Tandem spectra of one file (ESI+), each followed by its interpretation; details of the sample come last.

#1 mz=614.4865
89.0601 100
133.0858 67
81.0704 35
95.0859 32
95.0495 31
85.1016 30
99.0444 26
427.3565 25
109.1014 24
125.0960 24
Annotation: Low-mass fragments fit 109.1014 C8H13+, 99.0444 C5H7O2+, 95.0859 C7H11+, 95.0495 C6H7O+, 89.0601 C4H9O2+, 85.1016 C6H13+, 81.0704 C6H9+. No confident formula. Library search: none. RT = 5.8 min

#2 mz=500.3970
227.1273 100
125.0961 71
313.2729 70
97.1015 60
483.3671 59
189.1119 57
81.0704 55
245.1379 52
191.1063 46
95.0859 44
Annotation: Low-mass fragments fit 97.1015 C7H13+, 95.0859 C7H11+, 81.0704 C6H9+. No confident formula. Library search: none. RT = 5.8 min

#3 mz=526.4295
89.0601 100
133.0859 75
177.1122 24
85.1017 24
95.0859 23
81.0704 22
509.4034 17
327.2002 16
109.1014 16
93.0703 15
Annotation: Likely formula C27H56O8 ([M+NH4]+, ion C27H60NO8+). This scan alone may not settle the call. RT = 5.9 min.
Assigned peaks: m/z 81.0704 C6H9+ | m/z 85.1017 C6H13+ | m/z 93.0703 C7H9+ | m/z 95.0859 C7H11+ | m/z 109.1014 C8H13+ | m/z 327.2002 C14H31O8+ | m/z 509.4034 C27H57O8+
Structure candidates for C27H56O8 [M+NH4]+, most likely first: 14% CCCCCCCCCCCCCOCCOCCOCCOCCOCCOCCOCCO | 7% CCCCCCCCCCCC(C)OCCOCCOCCOCCOCCOCCOCCO (in silico) | 79% something else

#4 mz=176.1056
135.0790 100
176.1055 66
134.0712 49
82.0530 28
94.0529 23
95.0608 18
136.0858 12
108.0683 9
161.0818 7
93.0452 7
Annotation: Low-mass fragments fit 161.0818 C8H9N4+, 134.0712 C7H8N3+. No confident formula. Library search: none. RT = 5.9 min

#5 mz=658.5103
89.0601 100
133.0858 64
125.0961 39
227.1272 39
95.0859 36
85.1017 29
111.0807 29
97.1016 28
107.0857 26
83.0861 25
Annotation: Tentative composition C33H72NO11+. This scan alone may not settle the call. RT = 5.9 min.
Assigned peaks: m/z 83.0861 C6H11+ | m/z 85.1017 C6H13+ | m/z 89.0601 C4H9O2+ | m/z 95.0859 C7H11+ | m/z 97.1016 C7H13+ | m/z 107.0857 C8H11+ | m/z 111.0807 C7H11O+ | m/z 227.1272 C12H19O4+

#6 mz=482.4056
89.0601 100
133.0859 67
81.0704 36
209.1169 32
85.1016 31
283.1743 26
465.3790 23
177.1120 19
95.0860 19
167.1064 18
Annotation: Likely formula C25H52O7 ([M+NH4]+, ion C25H56NO7+). Likely class: Organooxygen compounds. This scan alone may not settle the call. RT = 5.9 min.
Assigned peaks: m/z 81.0704 C6H9+ | m/z 85.1016 C6H13+ | m/z 95.0860 C7H11+ | m/z 167.1064 C10H15O2+ | m/z 209.1169 C12H17O3+ | m/z 283.1743 C12H27O7+ | m/z 465.3790 C25H53O7+
Structure candidates for C25H52O7 [M+NH4]+, most likely first: 30% CCCCCCCCCCCCCOCCOCCOCCOCCOCCOCCO | 8% CC(C)CCCCCCCCCCOCCOCCOCCOCCOCCOCCO | 62% something else

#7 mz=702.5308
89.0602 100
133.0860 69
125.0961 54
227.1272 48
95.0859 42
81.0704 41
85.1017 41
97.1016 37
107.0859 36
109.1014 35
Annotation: Low-mass fragments fit 109.1014 C8H13+, 107.0859 C8H11+, 97.1016 C7H13+, 95.0859 C7H11+, 89.0602 C4H9O2+, 85.1017 C6H13+, 81.0704 C6H9+. No confident formula. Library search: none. RT = 5.9 min

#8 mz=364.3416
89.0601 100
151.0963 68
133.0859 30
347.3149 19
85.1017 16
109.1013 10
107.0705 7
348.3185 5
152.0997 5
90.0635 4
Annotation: [M+NH4]+ of C20H42O4; a weak lead is 2-[2-(2-tetradecoxyethoxy)ethoxy]ethanol, CCCCCCCCCCCCCCOCCOCCOCCO or something close to it. Likely class: Organooxygen compounds. RT = 5.9 min.
Assigned peaks: m/z 85.1017 C6H13+ | m/z 107.0705 C4H11O3+ | m/z 109.1013 C8H13+ | m/z 151.0963 C6H15O4+ | m/z 347.3149 C20H43O4+
Structure candidates for C20H42O4 [M+NH4]+, most likely first: 60% 2-[2-(2-tetradecoxyethoxy)ethoxy]ethanol, CCCCCCCCCCCCCCOCCOCCOCCO | 40% something else

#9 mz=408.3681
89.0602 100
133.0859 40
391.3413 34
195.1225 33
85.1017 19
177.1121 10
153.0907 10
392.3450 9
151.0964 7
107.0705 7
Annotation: [M+NH4]+ of C22H46O5; a weak lead is 2-[2-[2-(2-tetradecoxyethoxy)ethoxy]ethoxy]ethanol, CCCCCCCCCCCCCCOCCOCCOCCOCCO or something close to it. Likely class: Organooxygen compounds. RT = 6.0 min.
Assigned peaks: m/z 85.1017 C6H13+ | m/z 107.0705 C4H11O3+ | m/z 151.0964 C6H15O4+ | m/z 195.1225 C8H19O5+ | m/z 391.3413 C22H47O5+
Structure candidates for C22H46O5 [M+NH4]+, most likely first: 69% 2-[2-[2-(2-tetradecoxyethoxy)ethoxy]ethoxy]ethanol, CCCCCCCCCCCCCCOCCOCCOCCOCCO | 31% something else

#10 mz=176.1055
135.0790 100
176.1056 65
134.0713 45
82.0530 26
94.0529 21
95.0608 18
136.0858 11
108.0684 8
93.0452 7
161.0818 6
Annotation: Low-mass fragments fit 161.0818 C8H9N4+, 134.0713 C7H8N3+. No confident formula. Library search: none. RT = 6.0 min

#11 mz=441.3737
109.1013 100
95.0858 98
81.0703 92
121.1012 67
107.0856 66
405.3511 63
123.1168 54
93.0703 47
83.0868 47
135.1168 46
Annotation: Tentative composition C30H49O2+. This scan alone may not settle the call. RT = 6.0 min

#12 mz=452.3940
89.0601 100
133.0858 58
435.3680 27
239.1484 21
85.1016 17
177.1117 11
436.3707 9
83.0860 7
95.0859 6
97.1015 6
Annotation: [M+NH4]+ of C24H50O6; a weak lead is CCCCCCCCCCCCCCOCCOCCOCCOCCOCCO or something close to it. Likely class: Organooxygen compounds. RT = 6.0 min.
Assigned peaks: m/z 83.0860 C6H11+ | m/z 85.1016 C6H13+ | m/z 95.0859 C7H11+ | m/z 97.1015 C7H13+ | m/z 239.1484 C10H23O6+ | m/z 435.3680 C24H51O6+
Structure candidates for C24H50O6 [M+NH4]+, most likely first: 53% CCCCCCCCCCCCCCOCCOCCOCCOCCOCCO | 47% something else

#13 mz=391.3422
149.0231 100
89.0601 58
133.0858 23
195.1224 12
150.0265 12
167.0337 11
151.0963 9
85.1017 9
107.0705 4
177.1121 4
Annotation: Composition C22H47O5+; not identified further. Possibly formed in the source. RT = 6.0 min

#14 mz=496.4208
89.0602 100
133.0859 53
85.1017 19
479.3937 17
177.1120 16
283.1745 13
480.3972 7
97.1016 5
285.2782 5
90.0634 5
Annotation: [M+NH4]+ of C26H54O7; a weak lead is 3,6,9,12,15,18-Hexaoxadotriacontan-1-ol, CCCCCCCCCCCCCCOCCOCCOCCOCCOCCOCCO or something close to it. Likely class: Organooxygen compounds. RT = 6.0 min.
Assigned peaks: m/z 85.1017 C6H13+ | m/z 97.1016 C7H13+ | m/z 283.1745 C12H27O7+ | m/z 479.3937 C26H55O7+
Structure candidates for C26H54O7 [M+NH4]+, most likely first: 59% 3,6,9,12,15,18-Hexaoxadotriacontan-1-ol, CCCCCCCCCCCCCCOCCOCCOCCOCCOCCOCCO | 41% something else

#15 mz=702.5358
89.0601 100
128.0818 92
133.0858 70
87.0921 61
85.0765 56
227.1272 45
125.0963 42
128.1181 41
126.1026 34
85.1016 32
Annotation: Likely formula C35H72O12 ([M+NH4]+, ion C35H76NO12+). This scan alone may not settle the call. RT = 6.0 min.
Assigned peaks: m/z 85.1016 C6H13+ | m/z 89.0601 C4H9O2+ | m/z 227.1272 C12H19O4+
Structure candidates for C35H72O12 [M+NH4]+, most likely first: 12% CCCCCCCCCCCCCOCCOCCOCCOCCOCCOCCOCCOCCOCCOCCOCCO | 88% something else

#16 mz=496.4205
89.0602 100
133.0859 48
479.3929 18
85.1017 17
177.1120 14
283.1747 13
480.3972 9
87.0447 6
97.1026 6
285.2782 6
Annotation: [M+NH4]+ of C26H54O7; a weak lead is 3,6,9,12,15,18-Hexaoxadotriacontan-1-ol, CCCCCCCCCCCCCCOCCOCCOCCOCCOCCOCCO or something close to it. Likely class: Organooxygen compounds. RT = 6.1 min.
Assigned peaks: m/z 85.1017 C6H13+ | m/z 87.0447 C4H7O2+ | m/z 283.1747 C12H27O7+ | m/z 479.3929 C26H55O7+
Structure candidates for C26H54O7 [M+NH4]+, most likely first: 58% 3,6,9,12,15,18-Hexaoxadotriacontan-1-ol, CCCCCCCCCCCCCCOCCOCCOCCOCCOCCOCCO | 42% something else

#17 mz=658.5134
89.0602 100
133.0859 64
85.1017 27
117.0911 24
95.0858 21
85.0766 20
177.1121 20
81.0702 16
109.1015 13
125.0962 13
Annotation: Low-mass fragments fit 117.0911 C6H13O2+, 109.1015 C8H13+, 95.0858 C7H11+, 89.0602 C4H9O2+, 85.1017 C6H13+, 85.0766 C4H9N2+, 81.0702 C6H9+. No confident formula. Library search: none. RT = 6.2 min

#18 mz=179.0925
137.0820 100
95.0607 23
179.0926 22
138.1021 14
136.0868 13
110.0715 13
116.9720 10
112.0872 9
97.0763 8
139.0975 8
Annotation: Likely formula C8H10N4O ([M+H]+, ion C8H11N4O+). RT = 6.2 min.
Assigned peaks: m/z 95.0607 C5H7N2+ | m/z 97.0763 C5H9N2+ | m/z 110.0715 C5H8N3+ | m/z 112.0872 C5H10N3+ | m/z 136.0868 C7H10N3+ | m/z 137.0820 C6H9N4+ | m/z 179.0926 C8H11N4O+ (precursor)

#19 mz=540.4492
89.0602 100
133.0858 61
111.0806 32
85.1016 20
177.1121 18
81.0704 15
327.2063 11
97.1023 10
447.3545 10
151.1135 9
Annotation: Tentative composition C29H58N5O4+. This spectrum alone may not be enough to confirm it. RT = 6.2 min.
Assigned peaks: m/z 81.0704 C6H9+ | m/z 85.1016 C6H13+ | m/z 111.0806 C7H11O+

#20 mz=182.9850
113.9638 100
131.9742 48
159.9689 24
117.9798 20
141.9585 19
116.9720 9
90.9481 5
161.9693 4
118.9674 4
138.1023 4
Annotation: Reads as inorganic or metal-containing ion. RT = 6.2 min

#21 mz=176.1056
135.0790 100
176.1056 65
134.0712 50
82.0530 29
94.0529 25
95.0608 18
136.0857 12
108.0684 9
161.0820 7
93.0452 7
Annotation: Low-mass fragments fit 161.0820 C8H9N4+, 134.0712 C7H8N3+. No confident formula. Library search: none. RT = 6.2 min

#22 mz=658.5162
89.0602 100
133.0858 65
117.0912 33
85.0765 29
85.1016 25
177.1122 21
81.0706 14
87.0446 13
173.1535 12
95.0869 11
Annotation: Low-mass fragments fit 173.1535 C10H21O2+, 117.0912 C6H13O2+, 89.0602 C4H9O2+, 87.0446 C4H7O2+, 85.1016 C6H13+, 85.0765 C4H9N2+. No confident formula. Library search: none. RT = 6.2 min

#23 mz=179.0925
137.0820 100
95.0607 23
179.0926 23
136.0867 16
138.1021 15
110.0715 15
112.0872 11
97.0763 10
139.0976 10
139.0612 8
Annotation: Likely formula C8H10N4O ([M+H]+, ion C8H11N4O+). RT = 6.3 min.
Assigned peaks: m/z 95.0607 C5H7N2+ | m/z 97.0763 C5H9N2+ | m/z 110.0715 C5H8N3+ | m/z 112.0872 C5H10N3+ | m/z 136.0867 C7H10N3+ | m/z 137.0820 C6H9N4+ | m/z 139.0612 C5H7N4O+ | m/z 179.0926 C8H11N4O+ (precursor)

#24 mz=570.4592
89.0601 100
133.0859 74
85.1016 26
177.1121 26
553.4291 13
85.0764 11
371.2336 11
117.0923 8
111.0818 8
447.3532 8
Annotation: Low-mass fragments fit 89.0601 C4H9O2+, 85.1016 C6H13+, 85.0764 C4H9N2+. No confident formula. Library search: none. RT = 6.3 min

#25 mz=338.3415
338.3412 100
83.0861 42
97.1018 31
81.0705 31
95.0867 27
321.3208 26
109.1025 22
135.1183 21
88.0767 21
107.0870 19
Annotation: Composition C22H44NO+; not identified further. This scan alone may not settle the call. RT = 6.3 min

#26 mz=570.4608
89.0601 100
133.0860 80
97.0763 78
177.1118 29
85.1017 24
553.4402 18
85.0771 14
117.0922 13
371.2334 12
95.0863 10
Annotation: Low-mass fragments fit 97.0763 C5H9N2+, 89.0601 C4H9O2+, 85.1017 C6H13+. No confident formula. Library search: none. RT = 6.4 min

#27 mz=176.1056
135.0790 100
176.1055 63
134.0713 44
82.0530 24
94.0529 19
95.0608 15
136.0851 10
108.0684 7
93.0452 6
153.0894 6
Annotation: Low-mass fragments fit 134.0713 C7H8N3+. No confident formula. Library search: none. RT = 6.4 min

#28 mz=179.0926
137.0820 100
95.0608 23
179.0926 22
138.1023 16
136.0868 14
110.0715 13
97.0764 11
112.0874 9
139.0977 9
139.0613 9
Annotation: Likely formula C8H10N4O ([M+H]+, ion C8H11N4O+). RT = 6.5 min.
Assigned peaks: m/z 95.0608 C5H7N2+ | m/z 97.0764 C5H9N2+ | m/z 110.0715 C5H8N3+ | m/z 112.0874 C5H10N3+ | m/z 136.0868 C7H10N3+ | m/z 137.0820 C6H9N4+ | m/z 139.0613 C5H7N4O+ | m/z 179.0926 C8H11N4O+ (precursor)

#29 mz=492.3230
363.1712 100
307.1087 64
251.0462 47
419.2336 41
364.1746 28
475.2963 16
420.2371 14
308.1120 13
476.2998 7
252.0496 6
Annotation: [M+NH4]+ of C28H43O4P; best candidate, uncertain: bis(2,4-ditert-butylphenyl) hydrogen phosphate, CC(C)(C)c1ccc(OP(=O)(O)Oc2ccc(C(C)(C)C)cc2C(C)(C)C)c(C(C)(C)C)c1. Likely class: Organic phosphoric acids and derivatives. RT = 6.5 min.
Assigned peaks: m/z 251.0462 C12H12O4P+ | m/z 307.1087 C16H20O4P+ | m/z 363.1712 C20H28O4P+ | m/z 419.2336 C24H36O4P+ | m/z 475.2963 C28H44O4P+
Structure candidates for C28H43O4P [M+NH4]+, most likely first: 64% bis(2,4-ditert-butylphenyl) hydrogen phosphate, CC(C)(C)c1ccc(OP(=O)(O)Oc2ccc(C(C)(C)C)cc2C(C)(C)C)c(C(C)(C)C)c1 | 4% bis(2,6-ditert-butylphenyl) hydrogen phosphate, CC(C)(C)c1cccc(C(C)(C)C)c1OP(=O)(O)Oc1c(C(C)(C)C)cccc1C(C)(C)C | 3% bis(3,5-ditert-butylphenyl) hydrogen phosphate, CC(C)(C)c1cc(OP(=O)(O)Oc2cc(C(C)(C)C)cc(C(C)(C)C)c2)cc(C(C)(C)C)c1 | 29% something else

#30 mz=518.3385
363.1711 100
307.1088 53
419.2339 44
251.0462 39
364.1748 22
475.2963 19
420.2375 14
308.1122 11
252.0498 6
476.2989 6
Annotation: Tentative composition C30H49NO4P+. RT = 6.5 min.
Assigned peaks: m/z 251.0462 C12H12O4P+ | m/z 307.1088 C16H20O4P+ | m/z 363.1711 C20H28O4P+ | m/z 419.2339 C24H36O4P+ | m/z 475.2963 C28H44O4P+

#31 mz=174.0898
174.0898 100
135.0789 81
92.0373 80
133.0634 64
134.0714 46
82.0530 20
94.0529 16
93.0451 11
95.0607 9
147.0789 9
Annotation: Losses from the precursor: HCN to 147.0789. Low-mass fragments fit 134.0714 C7H8N3+, 95.0607 C5H7N2+. No confident formula. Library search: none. RT = 6.5 min

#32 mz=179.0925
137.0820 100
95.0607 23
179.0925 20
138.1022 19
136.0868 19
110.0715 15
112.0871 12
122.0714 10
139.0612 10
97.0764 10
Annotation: Likely formula C8H10N4O ([M+H]+, ion C8H11N4O+). RT = 6.6 min.
Assigned peaks: m/z 95.0607 C5H7N2+ | m/z 97.0764 C5H9N2+ | m/z 110.0715 C5H8N3+ | m/z 112.0871 C5H10N3+ | m/z 122.0714 C6H8N3+ | m/z 136.0868 C7H10N3+ | m/z 137.0820 C6H9N4+ | m/z 139.0612 C5H7N4O+ | m/z 179.0925 C8H11N4O+ (precursor)

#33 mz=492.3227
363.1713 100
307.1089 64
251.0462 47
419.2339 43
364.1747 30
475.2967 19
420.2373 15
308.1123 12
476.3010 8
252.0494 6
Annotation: [M+NH4]+ of C28H43O4P; best candidate, uncertain: bis(2,4-ditert-butylphenyl) hydrogen phosphate, CC(C)(C)c1ccc(OP(=O)(O)Oc2ccc(C(C)(C)C)cc2C(C)(C)C)c(C(C)(C)C)c1. RT = 6.6 min.
Assigned peaks: m/z 251.0462 C12H12O4P+ | m/z 307.1089 C16H20O4P+ | m/z 363.1713 C20H28O4P+ | m/z 419.2339 C24H36O4P+ | m/z 475.2967 C28H44O4P+
Structure candidates for C28H43O4P [M+NH4]+, most likely first: 64% bis(2,4-ditert-butylphenyl) hydrogen phosphate, CC(C)(C)c1ccc(OP(=O)(O)Oc2ccc(C(C)(C)C)cc2C(C)(C)C)c(C(C)(C)C)c1 | 4% bis(2,6-ditert-butylphenyl) hydrogen phosphate, CC(C)(C)c1cccc(C(C)(C)C)c1OP(=O)(O)Oc1c(C(C)(C)C)cccc1C(C)(C)C | 3% bis(3,5-ditert-butylphenyl) hydrogen phosphate, CC(C)(C)c1cc(OP(=O)(O)Oc2cc(C(C)(C)C)cc(C(C)(C)C)c2)cc(C(C)(C)C)c1 | 29% something else

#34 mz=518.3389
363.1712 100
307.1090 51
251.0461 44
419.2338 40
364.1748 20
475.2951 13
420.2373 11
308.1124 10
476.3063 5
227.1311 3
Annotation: Tentative composition C30H49NO4P+. RT = 6.6 min.
Assigned peaks: m/z 251.0461 C12H12O4P+ | m/z 307.1090 C16H20O4P+ | m/z 363.1712 C20H28O4P+ | m/z 419.2338 C24H36O4P+ | m/z 475.2951 C28H44O4P+

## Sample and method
Source given for the study: drinking fountain
Acquired on: Q Exactive
Preparation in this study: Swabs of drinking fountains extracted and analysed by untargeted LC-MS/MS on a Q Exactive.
Material: drinking fountain swab
Setting: public drinking fountain
Dataset: Wide MS Course Human Habitat Group 5
